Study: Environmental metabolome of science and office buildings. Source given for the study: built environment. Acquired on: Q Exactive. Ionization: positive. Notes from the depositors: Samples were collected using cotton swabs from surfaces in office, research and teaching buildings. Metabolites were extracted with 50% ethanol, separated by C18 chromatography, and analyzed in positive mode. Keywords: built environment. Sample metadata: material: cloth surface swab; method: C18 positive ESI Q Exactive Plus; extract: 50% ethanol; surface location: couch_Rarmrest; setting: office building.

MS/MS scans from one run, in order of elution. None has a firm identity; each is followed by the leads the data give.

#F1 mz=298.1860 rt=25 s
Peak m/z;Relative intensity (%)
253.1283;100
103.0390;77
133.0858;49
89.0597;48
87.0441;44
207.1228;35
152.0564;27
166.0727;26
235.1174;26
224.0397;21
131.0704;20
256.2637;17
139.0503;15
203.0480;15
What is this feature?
C12H28NO7+; most likely C12H24O7 as [M+NH4]+. No structure assigned. This scan alone may not settle the call. Confidence 0.86.
Peaks: 87.0441 C4H7O2+; 89.0597 C4H9O2+; 103.0390 C4H7O3+; 131.0704 C6H11O3+; 133.0858 C6H13O3+; 207.1228 C9H19O5+ (C3H9NO2 lost); 235.1174 C10H19O6+ (C2H9NO lost); 253.1283 C10H21O7+ (C2H7N lost)

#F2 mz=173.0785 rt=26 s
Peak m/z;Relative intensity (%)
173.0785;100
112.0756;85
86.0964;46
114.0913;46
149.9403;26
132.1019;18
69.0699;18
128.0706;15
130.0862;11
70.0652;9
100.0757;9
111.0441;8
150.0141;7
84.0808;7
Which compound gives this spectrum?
Low-mass fragments fit 128.0706 C6H10NO2+, 100.0757 C5H10NO+, 70.0652 C4H8N+. Formula: undetermined. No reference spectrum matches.

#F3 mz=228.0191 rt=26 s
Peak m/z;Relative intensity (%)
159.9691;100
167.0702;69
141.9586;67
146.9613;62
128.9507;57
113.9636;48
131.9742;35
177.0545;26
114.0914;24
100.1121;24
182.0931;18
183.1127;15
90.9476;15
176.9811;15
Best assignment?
Probably not a sample metabolite as such: iron adduct ion, FeC7H12N2O3+. Confidence 0.84.

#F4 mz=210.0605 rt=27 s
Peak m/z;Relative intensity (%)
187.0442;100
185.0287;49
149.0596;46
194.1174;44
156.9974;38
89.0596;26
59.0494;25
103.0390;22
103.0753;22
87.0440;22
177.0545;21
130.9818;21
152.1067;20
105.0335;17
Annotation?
C6H12NO7+; most likely C6H8O7 as [M+NH4]+. No structure assigned. Much of the strong signal is not assigned to this ion.

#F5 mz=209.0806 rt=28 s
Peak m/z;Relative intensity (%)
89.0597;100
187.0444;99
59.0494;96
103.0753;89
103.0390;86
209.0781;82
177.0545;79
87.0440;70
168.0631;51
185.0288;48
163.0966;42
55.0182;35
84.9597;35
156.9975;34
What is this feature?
Precursor loses CH4O to 177.0545. Low-mass fragments fit 103.0753 C5H11O2+, 103.0390 C4H7O3+, 89.0597 C4H9O2+, 87.0440 C4H7O2+, 59.0494 C3H7O+, 55.0182 C3H3O+. Formula: undetermined. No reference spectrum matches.

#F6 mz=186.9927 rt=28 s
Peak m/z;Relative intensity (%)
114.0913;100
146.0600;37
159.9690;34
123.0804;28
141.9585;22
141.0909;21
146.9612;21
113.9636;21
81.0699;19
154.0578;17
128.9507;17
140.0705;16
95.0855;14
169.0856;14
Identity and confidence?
Likely inorganic or metal-containing ion. This scan alone may not settle the call. Confidence 0.78.

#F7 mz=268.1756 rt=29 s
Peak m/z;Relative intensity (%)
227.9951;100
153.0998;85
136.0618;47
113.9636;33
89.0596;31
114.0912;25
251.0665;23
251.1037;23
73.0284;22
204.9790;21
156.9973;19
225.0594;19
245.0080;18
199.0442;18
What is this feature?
Best ion formula, uncertain: C11H26NO6+. This scan alone may not settle the call.

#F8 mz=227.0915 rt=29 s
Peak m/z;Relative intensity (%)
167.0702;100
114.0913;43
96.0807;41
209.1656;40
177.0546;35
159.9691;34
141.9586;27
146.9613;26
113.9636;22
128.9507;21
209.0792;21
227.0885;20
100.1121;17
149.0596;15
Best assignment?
The ion is C11H15O5+.

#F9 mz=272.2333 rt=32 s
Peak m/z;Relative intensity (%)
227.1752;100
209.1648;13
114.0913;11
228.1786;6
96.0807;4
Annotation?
Precursor loses C2H7N to 227.1752. Tentative formulas, best first: C14H30N3O2+ 0.80. Top candidate: [M+H]+ of C14H29N3O2. Under C14H30N3O2+: fragments: 227.1752 C12H23N2O2+, 209.1648 C12H21N2O+, 114.0913 C6H12NO+, 96.0807 C6H10N+. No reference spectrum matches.

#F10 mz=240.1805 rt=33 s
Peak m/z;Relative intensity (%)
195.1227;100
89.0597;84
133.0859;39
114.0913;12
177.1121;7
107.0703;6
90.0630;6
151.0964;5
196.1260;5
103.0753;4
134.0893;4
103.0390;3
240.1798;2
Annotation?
[M+NH4]+ of C10H22O5, probably 3,6,9,12-Tetraoxatetradecan-1-ol, CCOCCOCCOCCOCCO. Class: Organooxygen compounds. Confidence 0.73.
Peaks: 89.0597 C4H9O2+; 107.0703 C4H11O3+ (*OCCOCCO); 151.0964 C6H15O4+ (*OCCOCCOCCO); 177.1121 C8H17O4+ (C2H9NO lost); 195.1227 C8H19O5+ (C2H7N lost); 240.1798 C10H26NO5+ precursor
Chance of each structure for C10H22O5 [M+NH4]+: 73% 3,6,9,12-Tetraoxatetradecan-1-ol, CCOCCOCCOCCOCCO; 27% other

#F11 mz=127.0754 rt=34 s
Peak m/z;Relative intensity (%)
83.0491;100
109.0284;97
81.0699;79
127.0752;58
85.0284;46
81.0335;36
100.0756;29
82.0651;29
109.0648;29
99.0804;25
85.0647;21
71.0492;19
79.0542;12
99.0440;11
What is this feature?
C7H11O2+; most likely C7H10O2 as [M+H]+. No structure assigned. Confidence 0.80.
Peaks: 71.0492 C4H7O+ (C3H4O lost); 79.0542 C6H7+ (CH4O2 lost); 81.0335 C5H5O+ (C2H6O lost); 81.0699 C6H9+ (CH2O2 lost); 83.0491 C5H7O+ (C2H4O lost); 85.0284 C4H5O2+ (C3H6 lost); 85.0647 C5H9O+ (C2H2O lost); 99.0440 C5H7O2+ (C2H4 lost); 99.0804 C6H11O+ (CO lost); 109.0648 C7H9O+ (H2O lost); 127.0752 C7H11O2+ precursor

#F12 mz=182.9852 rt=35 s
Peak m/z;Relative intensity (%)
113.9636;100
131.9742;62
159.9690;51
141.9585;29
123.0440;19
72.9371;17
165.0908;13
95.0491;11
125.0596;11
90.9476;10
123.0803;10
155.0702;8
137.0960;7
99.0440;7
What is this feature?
Probably not a sample metabolite as such: iron adduct ion, FeC5H7N2O2+. This scan alone may not settle the call. Confidence 0.86.

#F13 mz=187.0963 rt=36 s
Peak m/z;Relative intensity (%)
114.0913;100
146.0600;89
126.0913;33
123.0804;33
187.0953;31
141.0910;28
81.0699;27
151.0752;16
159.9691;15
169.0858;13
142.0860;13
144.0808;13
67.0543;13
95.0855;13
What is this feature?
The ion is C9H15O4+. This scan alone may not settle the call. Much of the strong signal is not assigned to this ion.

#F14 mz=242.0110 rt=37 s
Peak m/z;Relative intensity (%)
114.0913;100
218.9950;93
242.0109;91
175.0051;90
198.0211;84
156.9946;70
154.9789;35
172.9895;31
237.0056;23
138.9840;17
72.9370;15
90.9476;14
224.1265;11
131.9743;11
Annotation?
Probably not a sample metabolite as such: iron adduct ion, FeC8H12NO4+. Confidence 0.91.

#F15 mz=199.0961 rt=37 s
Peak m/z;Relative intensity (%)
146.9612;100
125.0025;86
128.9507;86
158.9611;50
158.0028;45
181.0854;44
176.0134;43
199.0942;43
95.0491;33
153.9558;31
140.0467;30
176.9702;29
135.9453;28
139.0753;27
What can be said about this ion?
C10H15O4+; most likely C10H14O4 as [M+H]+. No structure assigned. Much of the strong signal is not assigned to this ion.

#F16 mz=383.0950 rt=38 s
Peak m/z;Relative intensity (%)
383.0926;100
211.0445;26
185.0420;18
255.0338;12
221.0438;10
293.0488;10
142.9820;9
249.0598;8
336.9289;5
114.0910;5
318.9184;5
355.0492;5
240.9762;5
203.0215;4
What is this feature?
C15H20NaO10+; most likely C15H20O10 as [M+Na]+. No structure assigned. This scan alone may not settle the call. Confidence 0.91.
Peaks: 142.9820 CH3O8+; 185.0420 C6H10NaO5+; 211.0445 C6H11O8+; 221.0438 C11H9O5+; 249.0598 C9H13O8+; 255.0338 C7H11O10+; 293.0488 C8H14NaO10+ (C7H6 lost); 383.0926 C15H20NaO10+ precursor
Chance of each structure for C15H20O10 [M+Na]+: 10% Benzoic acid + 1O, 2MeO, O-Hex, COc1cc(C(=O)OC2OC(CO)C(O)C(O)C2O)cc(OC)c1O; 8% Glucosyringic acid, COc1cc(C(=O)O)cc(OC)c1OC1OC(CO)C(O)C(O)C1O; 3% COc1cc(C(=O)OC2OC(CO)C(O)C(O)C2O)cc(O)c1OC; 79% other

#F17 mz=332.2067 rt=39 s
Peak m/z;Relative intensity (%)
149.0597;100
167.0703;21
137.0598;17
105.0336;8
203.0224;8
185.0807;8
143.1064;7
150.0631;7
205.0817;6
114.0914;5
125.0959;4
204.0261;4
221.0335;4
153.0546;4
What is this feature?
C16H30NO6+; most likely C16H26O6 as [M+NH4]+. No structure assigned. This scan alone may not settle the call. Confidence 0.72.
Peaks: 105.0336 C7H5O+; 125.0959 C8H13O+; 137.0598 C8H9O2+; 143.1064 C8H15O2+; 149.0597 C9H9O2+; 167.0703 C9H11O3+; 185.0807 C9H13O4+

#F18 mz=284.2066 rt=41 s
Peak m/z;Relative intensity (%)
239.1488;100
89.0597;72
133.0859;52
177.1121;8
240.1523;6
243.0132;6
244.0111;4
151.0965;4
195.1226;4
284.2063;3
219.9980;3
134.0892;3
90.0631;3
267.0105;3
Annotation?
Tentatively 3,6,9,12,15-Pentaoxaheptadecan-1-ol, CCOCCOCCOCCOCCOCCO (C12H26O6, [M+NH4]+). Class: Organooxygen compounds. Confidence 0.54.
Peaks: 89.0597 C4H9O2+; 133.0859 C6H13O3+; 151.0965 C6H15O4+; 239.1488 C10H23O6+ (C2H7N lost); 284.2063 C12H30NO6+ precursor
Chance of each structure for C12H26O6 [M+NH4]+: 54% 3,6,9,12,15-Pentaoxaheptadecan-1-ol, CCOCCOCCOCCOCCOCCO; 46% other

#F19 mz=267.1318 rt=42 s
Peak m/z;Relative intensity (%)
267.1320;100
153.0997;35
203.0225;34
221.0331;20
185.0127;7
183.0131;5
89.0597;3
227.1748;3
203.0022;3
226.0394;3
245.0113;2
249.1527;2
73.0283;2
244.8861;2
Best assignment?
The ion is C11H20N2NaO4+. Another ion of the same compound would help confirm this.

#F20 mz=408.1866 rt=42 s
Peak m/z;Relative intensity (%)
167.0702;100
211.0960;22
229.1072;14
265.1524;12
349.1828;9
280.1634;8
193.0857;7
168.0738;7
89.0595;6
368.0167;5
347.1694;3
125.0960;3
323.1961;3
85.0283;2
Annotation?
Tentatively COc1cc(CC(O)CO)cc(OC)c1OC1OC(CO)C(O)C(O)C1O or a related isomer (C17H26O10, [M+NH4]+). Confidence 0.50.
Peaks: 89.0595 C4H9O2+; 167.0702 C9H11O3+; 193.0857 C11H13O3+; 211.0960 C11H15O4+; 229.1072 C11H17O5+
Chance of each structure for C17H26O10 [M+NH4]+: 50% COc1cc(CC(O)CO)cc(OC)c1OC1OC(CO)C(O)C(O)C1O; 10% Todatriol glucoside, COc1cc(CC(O)COC2OC(CO)C(O)C(O)C2O)cc(O)c1OC; 6% COc1cc(CC(O)COC2OC(CO)C(O)C(O)C2O)cc(OC)c1O; 34% other

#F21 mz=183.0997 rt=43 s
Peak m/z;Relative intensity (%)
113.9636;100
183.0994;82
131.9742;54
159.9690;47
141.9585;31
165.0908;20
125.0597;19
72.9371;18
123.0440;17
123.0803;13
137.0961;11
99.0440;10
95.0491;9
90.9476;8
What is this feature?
Low-mass fragments fit 137.0961 C9H13O+, 125.0597 C7H9O2+, 123.0803 C8H11O+, 123.0440 C7H7O2+, 99.0440 C5H7O2+, 95.0491 C6H7O+. Formula: undetermined. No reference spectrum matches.

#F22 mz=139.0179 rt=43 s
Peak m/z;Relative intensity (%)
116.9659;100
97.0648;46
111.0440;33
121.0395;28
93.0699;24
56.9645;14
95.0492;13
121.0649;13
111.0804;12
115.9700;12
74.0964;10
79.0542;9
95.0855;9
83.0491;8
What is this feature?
Formula: undetermined. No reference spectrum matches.

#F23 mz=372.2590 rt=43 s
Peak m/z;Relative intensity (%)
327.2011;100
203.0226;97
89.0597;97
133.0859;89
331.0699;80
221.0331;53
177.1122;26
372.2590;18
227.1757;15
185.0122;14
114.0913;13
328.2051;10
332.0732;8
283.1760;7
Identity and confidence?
C16H38NO8+; most likely C16H34O8 as [M+NH4]+. No structure assigned. Class: Organooxygen compounds. This scan alone may not settle the call. Confidence 0.92.
Peaks: 89.0597 C4H9O2+; 133.0859 C6H13O3+; 177.1122 C8H17O4+; 283.1760 C12H27O7+ (C4H11NO lost); 327.2011 C14H31O8+ (C2H7N lost); 372.2590 C16H38NO8+ precursor
Chance of each structure for C16H34O8 [M+NH4]+: 29% CCOCCOCCOCCOCCOCCOCCOCCO; 71% other

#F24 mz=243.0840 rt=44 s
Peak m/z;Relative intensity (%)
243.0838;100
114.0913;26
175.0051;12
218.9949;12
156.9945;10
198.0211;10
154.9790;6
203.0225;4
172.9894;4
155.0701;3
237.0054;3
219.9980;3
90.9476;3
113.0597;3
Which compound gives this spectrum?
The ion is C9H16NaO6+. Another ion of the same compound would help confirm this.

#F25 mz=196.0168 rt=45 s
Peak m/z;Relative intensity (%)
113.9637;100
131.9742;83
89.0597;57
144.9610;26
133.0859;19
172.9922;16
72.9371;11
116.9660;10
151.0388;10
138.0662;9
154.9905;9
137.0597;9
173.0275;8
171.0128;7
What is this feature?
Likely metal adduct ion. Confidence 0.68.

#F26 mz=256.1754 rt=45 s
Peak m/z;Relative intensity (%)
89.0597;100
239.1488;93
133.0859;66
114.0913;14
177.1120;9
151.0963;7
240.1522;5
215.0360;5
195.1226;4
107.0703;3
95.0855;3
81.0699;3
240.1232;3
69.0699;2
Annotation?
[M+NH4]+ of C10H22O6, probably pentaethylene glycol, OCCOCCOCCOCCOCCO. Class: Organooxygen compounds. Confidence 0.89.
Peaks: 89.0597 C4H9O2+ (*CCOCCO); 133.0859 C6H13O3+ (*CCOCCOCCO); 151.0963 C6H15O4+ (*OCCOCCOCCO); 177.1120 C8H17O4+ (*CCOCCOCCOCCO); 195.1226 C8H19O5+ (*OCCOCCOCCOCCO); 239.1488 C10H23O6+ (NH3 lost)
Chance of each structure for C10H22O6 [M+NH4]+: 89% pentaethylene glycol, OCCOCCOCCOCCOCCO; 11% other

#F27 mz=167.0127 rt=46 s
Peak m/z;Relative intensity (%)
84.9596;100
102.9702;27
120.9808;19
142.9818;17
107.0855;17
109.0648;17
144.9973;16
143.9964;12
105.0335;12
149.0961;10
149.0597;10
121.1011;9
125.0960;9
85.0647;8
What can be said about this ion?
Likely inorganic or metal-containing ion. This scan alone may not settle the call. Confidence 0.78.

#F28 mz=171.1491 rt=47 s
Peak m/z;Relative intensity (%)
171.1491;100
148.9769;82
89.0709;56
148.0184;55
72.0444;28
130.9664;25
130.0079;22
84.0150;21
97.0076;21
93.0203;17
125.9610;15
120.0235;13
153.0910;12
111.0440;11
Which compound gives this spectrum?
The ion is C9H19N2O+. This scan alone may not settle the call. Much of the strong signal is not assigned to this ion.

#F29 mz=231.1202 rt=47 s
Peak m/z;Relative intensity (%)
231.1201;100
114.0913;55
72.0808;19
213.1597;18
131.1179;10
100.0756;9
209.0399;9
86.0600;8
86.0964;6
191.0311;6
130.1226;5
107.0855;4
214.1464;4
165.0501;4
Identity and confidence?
Low-mass fragments fit 114.0913 C6H12NO+, 107.0855 C8H11+, 100.0756 C5H10NO+, 86.0964 C5H12N+, 86.0600 C4H8NO+, 72.0808 C4H10N+. Formula: undetermined. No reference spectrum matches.
